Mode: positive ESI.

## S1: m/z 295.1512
69.0695 [5] C5H9+
81.0694 [7] C6H9+
93.0694 [5] C7H9+
95.0850 [8] C7H11+
99.0434 [4] C5H7O2+ loss of C9H17NaO3
107.0849 [8] C8H11+ loss of C6H13NaO5
109.0642 [4] C7H9O+ loss of C7H15NaO4
109.1006 [7] C8H13+ loss of C6H11NaO5
119.0849 [5] C9H11+ loss of C5H13NaO5
121.1004 [10]
123.0796 [7] C8H11O+ loss of C6H13NaO4
125.0954 [4] C8H13O+ loss of C6H11NaO4
133.1004 [6] C10H13+ loss of C4H11NaO5
135.1159 [4] C10H15+ loss of C4H9NaO5
147.1160 [4] C11H15+ loss of C3H9NaO5
149.1318 [5] C11H17+ loss of C3H7NaO5
161.0951 [4] C11H13O+ loss of C3H11NaO4
175.1110 [5] C12H15O+ loss of C2H9NaO4
177.1628 [11] C13H21+ loss of CH3NaO5
189.1261 [4] C13H17O+ loss of CH7NaO4
203.1056 [6] C13H15O2+ loss of CH9NaO3
217.1210 [8] C14H17O2+ loss of H7NaO3
235.1313 [13] C14H19O3+ loss of H5NaO2
245.1157 [4]
249.1467 [5]
263.1260 [8]
277.1421 [7]
295.1503 [100] C14H24NaO5+ (precursor)
Annotation: Best ion formula, uncertain: C14H24NaO5+. Another ion of the same compound would help confirm this. It comes off at 418 s.

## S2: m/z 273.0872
57.0335 [33] C3H5O+
69.0696 [26] C5H9+
81.0695 [31] C6H9+ loss of C8H9KO3
95.0851 [22] C7H11+ loss of C7H7KO3
97.0643 [21] C6H9O+ loss of C8H9KO2
99.0798 [45] C6H11O+ loss of C8H7KO2
107.0848 [19] C8H11+ loss of C6H7KO3
109.1006 [22] C8H13+ loss of C6H5KO3
111.0434 [32] C6H7O2+ loss of C8H11KO
119.0848 [19] C9H11+ loss of C5H7KO3
121.1005 [29]
123.0801 [19] C8H11O+ loss of C6H7KO2
123.1161 [20] C9H15+ loss of C5H3KO3
137.0954 [24] C9H13O+ loss of C5H5KO2
147.1159 [18] C11H15+ loss of C3H3KO3
149.1316 [35] C11H17+ loss of C3HKO3
153.1266 [53] C10H17O+ loss of C4HKO2
159.1158 [25] C12H15+ loss of C2H3KO3
175.0145 [99] C8H8KO2+ loss of C6H10O
177.1264 [98] C12H17O+ loss of C2HKO2
183.1007 [76] C10H15O3+ loss of C4H3K
187.0145 [42] C9H8KO2+ loss of C5H10O
195.1369 [100]
205.1213 [74] C13H17O2+ loss of CHKO
211.1680 [33]
215.0455 [99] C11H12KO2+ loss of C3H6O
223.1315 [66]
241.1420 [76]
Annotation: Best ion formula, uncertain: C14H18KO3+. Another ion of the same compound would help confirm this. It comes off at 423 s.

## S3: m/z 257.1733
67.0540 [9] C5H7+ loss of C9H18O4
69.0696 [9] C5H9+ loss of C9H16O4
81.0695 [24] C6H9+ loss of C8H16O4
93.0694 [15] C7H9+ loss of C7H16O4
95.0850 [59] C7H11+ loss of C7H14O4
97.0643 [10] C6H9O+ loss of C8H16O3
101.0591 [8] C5H9O2+ loss of C9H16O2
105.0693 [10] C8H9+ loss of C6H16O4
111.0434 [13] C6H7O2+ loss of C8H18O2
111.0799 [8] C7H11O+ loss of C7H14O3
119.0848 [14] C9H11+ loss of C5H14O4
121.1004 [27]
123.0797 [28] C8H11O+ loss of C6H14O3
129.0539 [10] C6H9O3+ loss of C8H16O
133.1004 [12] C10H13+ loss of C4H12O4
143.0695 [14] C7H11O3+ loss of C7H14O
147.1159 [15] C11H15+ loss of C3H10O4
161.1315 [68] C12H17+ loss of C2H8O4
163.1472 [17] C12H19+ loss of C2H6O4
165.1264 [15] C11H17O+ loss of C3H8O3
175.1473 [9] C13H19+ loss of CH6O4
189.1263 [8] C13H17O+ loss of CH8O3
193.1213 [11] C12H17O2+ loss of C2H8O2
207.1367 [17] C13H19O2+ loss of CH6O2
211.1678 [29] C13H23O2+ loss of CH2O2
212.1997 [100]
225.1470 [15] C13H21O3+ loss of CH4O
239.1625 [40] C14H23O3+ loss of H2O
Annotation: Ion C14H25O4+, likely [M+H]+ of C14H24O4; structure open. It comes off at 426 s.

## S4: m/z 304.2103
81.0695 [44] C6H9+
93.0693 [24] C7H9+
95.0850 [63] C7H11+
107.0848 [24] C8H11+ loss of C7H19NO5
109.1005 [26] C8H13+ loss of C7H17NO5
119.0850 [21] C9H11+ loss of C6H19NO5
121.1005 [27]
126.0213 [100]
127.0745 [20] C7H11O2+ loss of C8H19NO3
133.1008 [20] C10H13+ loss of C5H17NO5
149.0958 [28] C10H13O+ loss of C5H17NO4
173.1313 [21] C13H17+ loss of C2H13NO5
177.0901 [50]
191.1418 [20] C13H19O+ loss of C2H11NO4
195.1007 [22]
209.1170 [30] C12H17O3+ loss of C3H13NO2
209.1528 [36] C13H21O2+ loss of C2H9NO3
219.1370 [39] C14H19O2+ loss of CH11NO3
223.1681 [27] C14H23O2+ loss of CH7NO3
237.1109 [25]
237.1476 [27] C14H21O3+ loss of CH9NO2
251.1625 [23] C15H23O3+ loss of 2 H2O + NH3
255.1214 [25]
255.1569 [25] C14H23O4+ loss of CH7NO
269.1726 [22] C15H25O4+ loss of H2O + NH3
273.1317 [22]
286.1477 [28]
286.1807 [27]
Annotation: The ion is C15H30NO5+. Another ion of the same compound would help confirm this. It comes off at 430 s.

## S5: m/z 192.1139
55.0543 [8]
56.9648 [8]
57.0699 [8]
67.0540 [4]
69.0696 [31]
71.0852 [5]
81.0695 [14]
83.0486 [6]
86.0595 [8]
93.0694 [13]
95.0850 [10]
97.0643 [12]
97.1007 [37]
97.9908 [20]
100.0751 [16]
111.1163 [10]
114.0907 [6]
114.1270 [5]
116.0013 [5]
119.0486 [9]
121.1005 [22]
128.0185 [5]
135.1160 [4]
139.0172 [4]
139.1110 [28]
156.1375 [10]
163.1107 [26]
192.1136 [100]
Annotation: Losses from the precursor: HCl to 156.1375. Low-mass fragments fit 163.1107 C11H15O+, 156.1375 C9H18NO+, 139.1110 C9H15O+, 135.1160 C10H15+, 114.1270 C7H16N+, 114.0907 C6H12NO+, 111.1163 C8H15+, 100.0751 C5H10NO+, 97.1007 C7H13+, 97.0643 C6H9O+, 95.0850 C7H11+, 93.0694 C7H9+, 86.0595 C4H8NO+, 83.0486 C5H7O+, 81.0695 C6H9+, 71.0852 C5H11+, 69.0696 C5H9+, 67.0540 C5H7+, 57.0699 C4H9+, 55.0543 C4H7+. It comes off at 430 s.

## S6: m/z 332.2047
81.0694 [7] C6H9+
95.0847 [9] C7H11+
99.0798 [16] C6H11O+
107.0849 [11] C8H11+
111.0436 [13] C6H7O2+
121.0639 [10] C8H9O+
123.0793 [8] C8H11O+
159.1156 [9] C12H15+ loss of C4H15NO6
169.1002 [11] C13H13+ loss of C3H17NO6
183.1367 [11] C11H19O2+ loss of C5H11NO4
185.1160 [8] C10H17O3+ loss of C6H13NO3
187.1108 [50] C13H15O+ loss of C3H15NO5
198.1479 [12] C11H20NO2+ loss of C5H10O4
199.1472 [9] C15H19+ loss of CH11NO6
202.1250 [21]
205.1212 [39] C13H17O2+ loss of C3H13NO4
211.1310 [15] C12H19O3+ loss of C4H11NO3
215.1061 [11] C14H15O2+ loss of C2H15NO4
223.1313 [11] C13H19O3+ loss of C3H11NO3
233.1157 [38] C14H17O3+ loss of C2H13NO3
237.1472 [18] C14H21O3+ loss of C2H9NO3
248.1298 [12]
251.1263 [21] C14H19O4+ loss of C2H11NO2
265.1421 [100] C15H21O4+ loss of CH9NO2
283.1520 [10] C15H23O5+ loss of CH7NO
296.2355 [7]
297.1694 [29]
314.3033 [10]
Annotation: Best ion formula, uncertain: C16H30NO6+. It comes off at 435 s.

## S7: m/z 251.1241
81.0695 [18] C6H9+ loss of C6H11NaO4
93.0693 [13] C7H9+ loss of C5H11NaO4
95.0850 [20] C7H11+ loss of C5H9NaO4
107.0850 [14] C8H11+ loss of C4H9NaO4
109.0643 [10] C7H9O+ loss of C5H11NaO3
109.1006 [12] C8H13+ loss of C4H7NaO4
119.0850 [11] C9H11+ loss of C3H9NaO4
121.1005 [18]
123.0798 [13] C8H11O+ loss of C4H9NaO3
133.1006 [12] C10H13+ loss of C2H7NaO4
145.1004 [15] C11H13+ loss of CH7NaO4
149.0589 [16] C9H9O2+ loss of C3H11NaO2
149.0954 [16] C10H13O+ loss of C2H7NaO3
159.1160 [10] C12H15+ loss of H5NaO4
163.1107 [13] C11H15O+ loss of CH5NaO3
173.0953 [14] C12H13O+ loss of H7NaO3
173.1314 [10]
177.0903 [17] C11H13O2+ loss of CH7NaO2
191.1057 [36] C12H15O2+ loss of H5NaO2
191.1419 [13]
205.1212 [27]
205.1577 [10]
215.1420 [12]
219.0461 [10]
219.1002 [11]
233.1161 [31]
233.1525 [39]
251.1248 [100] C12H20NaO4+ (precursor)
Annotation: Ion C12H20NaO4+, likely [M+Na]+ of C12H20O4; structure open. It comes off at 438 s.

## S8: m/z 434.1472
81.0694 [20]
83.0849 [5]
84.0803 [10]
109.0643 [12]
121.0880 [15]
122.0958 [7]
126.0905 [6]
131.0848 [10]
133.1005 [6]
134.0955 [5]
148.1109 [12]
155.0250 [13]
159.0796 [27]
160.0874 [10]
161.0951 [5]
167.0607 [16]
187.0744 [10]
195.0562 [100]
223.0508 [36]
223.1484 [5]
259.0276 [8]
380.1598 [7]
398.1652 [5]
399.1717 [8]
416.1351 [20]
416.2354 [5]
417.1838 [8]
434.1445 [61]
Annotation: Ranked ion formulas (unconfirmed): C18H30NO7P2+, score 0.52. The first would be C18H29NO7P2 as [M+H]+. If C18H30NO7P2+: assigned ions: 416.1351 C18H28NO6P2+, 259.0276 C10H13O4P2+, 223.0508 C11H12O3P+, 187.0744 C12H11O2+, 161.0951 C11H13O+, 159.0796 C11H11O+, 148.1109 C10H14N+, 134.0955 C9H12N+, 133.1005 C10H13+, 131.0848 C10H11+, 126.0905 C7H12NO+, 122.0958 C8H12N+, 109.0643 C7H9O+, 84.0803 C5H10N+, 83.0849 C6H11+, 81.0694 C6H9+. It comes off at 442 s.

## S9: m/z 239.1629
81.0695 [48] C6H9+ loss of C8H14O3
93.0694 [46] C7H9+ loss of C7H14O3
95.0850 [67] C7H11+ loss of C7H12O3
105.0693 [65] C8H9+ loss of C6H14O3
107.0850 [54] C8H11+ loss of C6H12O3
109.1006 [83] C8H13+ loss of C6H10O3
111.0798 [40] C7H11O+ loss of C7H12O2
119.0849 [73] C9H11+ loss of C5H12O3
121.1005 [53]
123.0798 [49] C8H11O+ loss of C6H12O2
133.1006 [88] C10H13+ loss of C4H10O3
135.1162 [39] C10H15+ loss of C4H8O3
137.0955 [46] C9H13O+ loss of C5H10O2
147.1161 [54] C11H15+ loss of C3H8O3
151.1109 [54] C10H15O+ loss of C4H8O2
161.0950 [54] C11H13O+ loss of C3H10O2
161.1316 [61] C12H17+ loss of C2H6O3
163.1108 [40] C11H15O+ loss of C3H8O2
165.1266 [37] C11H17O+ loss of C3H6O2
175.1472 [66] C13H19+ loss of CH2O2 + H2O
179.1057 [86] C11H15O2+ loss of C3H8O
179.1417 [55] C12H19O+ loss of C2H4O2
193.1576 [41] C13H21O+ loss of CH2O2
203.1420 [50] C14H19O+ loss of 2 H2O
207.1014 [48]
207.1368 [47] C13H19O2+ loss of CH4O
221.1522 [100] C14H21O2+ loss of H2O
239.1629 [89] C14H23O3+ (precursor)
Annotation: The ion is C14H23O3+. This scan alone may not settle the call. It comes off at 443 s.

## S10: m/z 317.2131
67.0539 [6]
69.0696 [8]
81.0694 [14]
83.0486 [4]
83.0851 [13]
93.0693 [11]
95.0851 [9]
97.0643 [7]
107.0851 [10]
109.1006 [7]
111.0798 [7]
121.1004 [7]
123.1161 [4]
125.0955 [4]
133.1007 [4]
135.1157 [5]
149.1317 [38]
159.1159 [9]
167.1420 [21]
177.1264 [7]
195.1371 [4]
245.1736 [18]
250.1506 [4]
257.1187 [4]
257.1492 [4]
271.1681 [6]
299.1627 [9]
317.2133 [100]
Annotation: Ion C16H30NO5+, likely [M+NH4]+ of C16H26O5; structure open. The selected precursor is its M+1 isotope peak. It comes off at 443 s.

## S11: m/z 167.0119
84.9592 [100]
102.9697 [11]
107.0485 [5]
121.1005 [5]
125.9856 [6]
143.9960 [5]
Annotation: Likely calcium adduct ion: CaC5H7N2O2+. This scan alone may not settle the call. It comes off at 445 s.

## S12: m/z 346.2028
61.0106 [11] C2H5S+
69.0696 [5] C5H9+
107.0849 [4] C8H11+
110.0595 [24] C6H8NO+
128.0699 [18] C6H10NO2+
135.0798 [9] C9H11O+
135.1162 [5] C10H15+
136.0832 [7]
158.0626 [26] C7H12NOS+ loss of C10H20O3
159.0464 [9] C7H11O2S+ loss of C10H21NO2
176.0730 [100] C7H14NO2S+ loss of C10H18O2
194.0836 [67] C7H16NO3S+ loss of C10H16O
219.1368 [6] C14H19O2+ loss of C3H13NO2S
233.1522 [4] C15H21O2+ loss of C2H11NO2S
235.1140 [4] C14H19OS+ loss of C3H13NO3
237.1471 [6] C14H21O3+ loss of C3H11NOS
251.1628 [15] C15H23O3+ loss of C2H9NOS
261.1471 [36]
279.1574 [14]
293.1732 [22]
298.1999 [35] C16H28NO4+ loss of CH4S
328.1920 [20] C17H30NO3S+ loss of H2O
346.2028 [52] C17H32NO4S+ (precursor)
Annotation: Best ion formula, uncertain: C17H32NO4S+. This scan alone may not settle the call. It comes off at 445 s.

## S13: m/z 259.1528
95.0850 [5] C7H11+ loss of C6H12O5
107.0849 [10] C8H11+ loss of C5H12O5
111.0434 [5] C6H7O2+ loss of C7H16O3
121.1004 [14]
131.0848 [7] C10H11+ loss of C3H12O5
139.1110 [12] C9H15O+ loss of C4H8O4
149.0953 [23] C10H13O+ loss of C3H10O4
153.0901 [5] C9H13O2+ loss of C4H10O3
167.1057 [100] C10H15O2+ loss of C3H8O3
177.0901 [9] C11H13O2+ loss of C2H10O3
181.1212 [6] C11H17O2+ loss of C2H6O3
195.1005 [44] C11H15O3+ loss of C2H8O2
213.1105 [22] C11H17O4+ loss of C2H6O
227.1263 [7] C12H19O4+ loss of CH4O
Annotation: Tentatively dimethyl 4-oxoundecanedioate, COC(=O)CCCCCCC(=O)CCC(=O)OC or a related isomer (C13H22O5, [M+H]+). It comes off at 446 s.
Possible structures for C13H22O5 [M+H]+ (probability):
  dimethyl 4-oxoundecanedioate, COC(=O)CCCCCCC(=O)CCC(=O)OC (0.14)
  other (0.86)

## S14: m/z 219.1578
85.1007 [11] C6H13+ loss of C5H10O4
113.0954 [8] C7H13O+ loss of C4H10O3
157.1214 [100] C9H17O2+ loss of C2H6O2
187.1107 [5]
Annotation: Likely 2-(2-hydroxyethoxy)ethyl heptanoate, CCCCCCC(=O)OCCOCCO (C11H22O4, [M+H]+). It comes off at 448 s.
Possible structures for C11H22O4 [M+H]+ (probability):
  2-(2-hydroxyethoxy)ethyl heptanoate, CCCCCCC(=O)OCCOCCO (0.70)
  other (0.30)

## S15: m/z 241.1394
69.0695 [6] C5H9+ loss of C6H13NaO4
71.0488 [5] C4H7O+ loss of C7H15NaO3
81.0694 [7] C6H9+ loss of C5H13NaO4
93.0693 [8] C7H9+ loss of C4H13NaO4
95.0850 [7] C7H11+ loss of C4H11NaO4
99.0434 [4] C5H7O2+ loss of C6H15NaO2
107.0850 [9] C8H11+ loss of C3H11NaO4
109.1008 [4] C8H13+ loss of C3H9NaO4
113.0953 [5] C7H13O+ loss of C4H9NaO3
119.0851 [5] C9H11+ loss of C2H11NaO4
121.0641 [5] C8H9O+ loss of C3H13NaO3
121.1006 [9]
123.1161 [20] C9H15+ loss of C2H7NaO4
135.0796 [7] C9H11O+ loss of C2H11NaO3
135.1159 [12] C10H15+ loss of CH7NaO4
145.1005 [9] C11H13+ loss of H9NaO4
149.0953 [6] C10H13O+ loss of CH9NaO3
149.1313 [6] C11H17+ loss of H5NaO4
163.1106 [16] C11H15O+ loss of H7NaO3
173.0953 [5]
181.0860 [5]
181.1213 [9] C11H17O2+ loss of H5NaO2
191.1056 [20]
205.1208 [5]
209.1162 [8]
223.1314 [6]
223.1679 [6]
241.1396 [100] C11H22NaO4+ (precursor)
Annotation: Tentatively 2-(2-hydroxyethoxy)ethyl heptanoate, CCCCCCC(=O)OCCOCCO (C11H22O4, [M+Na]+). Another ion of the same compound would help confirm this. It comes off at 449 s.

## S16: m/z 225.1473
69.0696 [4] C5H9+ loss of C8H12O3
81.0695 [7] C6H9+ loss of C7H12O3
83.0851 [6] C6H11+ loss of C7H10O3
85.0643 [5] C5H9O+ loss of C8H12O2
93.0694 [5] C7H9+ loss of C6H12O3
95.0850 [9] C7H11+ loss of C6H10O3
97.0643 [4] C6H9O+ loss of C7H12O2
100.1115 [16]
105.0693 [6] C8H9+ loss of C5H12O3
107.0849 [6] C8H11+ loss of C5H10O3
109.0642 [6] C7H9O+ loss of C6H12O2
109.1006 [10] C8H13+ loss of C5H8O3
119.0848 [10] C9H11+ loss of C4H10O3
121.1005 [7]
123.0796 [6] C8H11O+ loss of C5H10O2
133.1003 [11] C10H13+ loss of C3H8O3
137.0954 [5] C9H13O+ loss of C4H8O2
147.1160 [34] C11H15+ loss of C2H6O3
151.1109 [7] C10H15O+ loss of C3H6O2
161.1314 [7] C12H17+ loss of CH2O2 + H2O
165.0901 [9] C10H13O2+ loss of C3H8O
165.1265 [19] C11H17O+ loss of C2H4O2
175.1107 [12] C12H15O+ loss of CH6O2
179.1419 [5] C12H19O+ loss of CH2O2
189.1263 [4] C13H17O+ loss of 2 H2O
193.1214 [33] C12H17O2+ loss of CH4O
207.1369 [10] C13H19O2+ loss of H2O
225.1470 [100] C13H21O3+ (precursor)
Annotation: Ion C13H21O3+, likely [M+H]+ of C13H20O3; structure open. It comes off at 464 s.

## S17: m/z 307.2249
55.0543 [5] C4H7+
67.0539 [4] C5H7+
79.0538 [4] C6H7+
81.0694 [5] C6H9+
93.0693 [4] C7H9+
95.0486 [8] C6H7O+
95.0850 [4] C7H11+
97.1007 [5] C7H13+
107.0485 [6] C7H7O+
107.0849 [9] C8H11+
109.1006 [5] C8H13+ loss of C11H18O3
119.0849 [6] C9H11+ loss of C10H20O3
125.0954 [9] C8H13O+ loss of C11H18O2
133.1004 [5] C10H13+ loss of C9H18O3
145.1003 [4] C11H13+ loss of C8H18O3
149.0953 [11] C10H13O+ loss of C9H18O2
157.1214 [100] C9H17O2+ loss of C10H14O
163.1107 [6] C11H15O+ loss of C8H16O2
203.1263 [7]
275.1990 [24] C18H27O2+ loss of CH4O
289.1780 [5]
307.2257 [8] C19H31O3+ (precursor)
Annotation: Ion C19H31O3+, likely [M+H]+ of C19H30O3; structure open. It comes off at 465 s.

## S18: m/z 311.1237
69.0696 [54] C5H9+
81.0694 [66] C6H9+
87.0436 [54] C4H7O2+
93.0693 [59] C7H9+
95.0850 [83] C7H11+
97.0642 [53] C6H9O+
107.0849 [70] C8H11+
109.0643 [55] C7H9O+
109.1006 [83] C8H13+
111.0799 [71] C7H11O+
119.0850 [51] C9H11+ loss of C5H13KO5
121.1004 [71]
123.0796 [66] C8H11O+ loss of C6H13KO4
129.0540 [100] C6H9O3+ loss of C8H15KO2
133.1005 [49] C10H13+ loss of C4H11KO5
135.0798 [56] C9H11O+ loss of C5H13KO4
137.0954 [47] C9H13O+ loss of C5H11KO4
165.1266 [70] C11H17O+ loss of C3H7KO4
173.1313 [46] C13H17+ loss of CH7KO5
209.1154 [50] C12H17O3+ loss of C2H7KO2
219.1004 [49]
223.1295 [49]
233.1519 [65]
261.1468 [64]
275.1624 [66]
275.1962 [59]
293.1727 [82]
311.1243 [74] C14H24KO5+ (precursor)
Annotation: Ion C14H24KO5+, likely [M+K]+ of C14H24O5; structure open. Another ion of the same compound would help confirm this. It comes off at 466 s.

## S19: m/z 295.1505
81.0695 [19] C6H9+
93.0693 [14] C7H9+
95.0486 [13] C6H7O+
95.0850 [24] C7H11+
105.0693 [14] C8H9+ loss of C6H15NaO5
107.0849 [25] C8H11+ loss of C6H13NaO5
109.0643 [14] C7H9O+ loss of C7H15NaO4
109.1005 [24] C8H13+ loss of C6H11NaO5
119.0849 [18] C9H11+ loss of C5H13NaO5
121.1005 [20]
123.0798 [18] C8H11O+ loss of C6H13NaO4
127.1109 [17] C8H15O+ loss of C6H9NaO4
133.1004 [20] C10H13+ loss of C4H11NaO5
145.1003 [15] C11H13+ loss of C3H11NaO5
159.1158 [13] C12H15+ loss of C2H9NaO5
171.1158 [13] C13H15+ loss of CH9NaO5
173.1316 [17] C13H17+ loss of CH7NaO5
175.1106 [14] C12H15O+ loss of C2H9NaO4
191.1422 [14] C13H19O+ loss of CH5NaO4
209.1521 [14] C13H21O2+ loss of CH3NaO3
217.1212 [13] C14H17O2+ loss of H7NaO3
221.1519 [27] C14H21O2+ loss of H3NaO3
235.1310 [15] C14H19O3+ loss of H5NaO2
263.1263 [14]
263.1623 [29]
277.1781 [26]
277.2145 [18]
295.1501 [100] C14H24NaO5+ (precursor)
Annotation: Best ion formula, uncertain: C14H24NaO5+. Another ion of the same compound would help confirm this. It comes off at 467 s.

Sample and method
Listed for the study as a whole: environmental samples, Synechococcus
Instrument: Q Exactive Plus
Preparation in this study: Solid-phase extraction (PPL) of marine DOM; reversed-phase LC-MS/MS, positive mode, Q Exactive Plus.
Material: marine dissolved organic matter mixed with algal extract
Method: positive mode MS2, Q Exactive Plus
Data set: DOM Inter-Laboratory-LCMS-2021-Lab030
Keywords: DOM, Interlab study
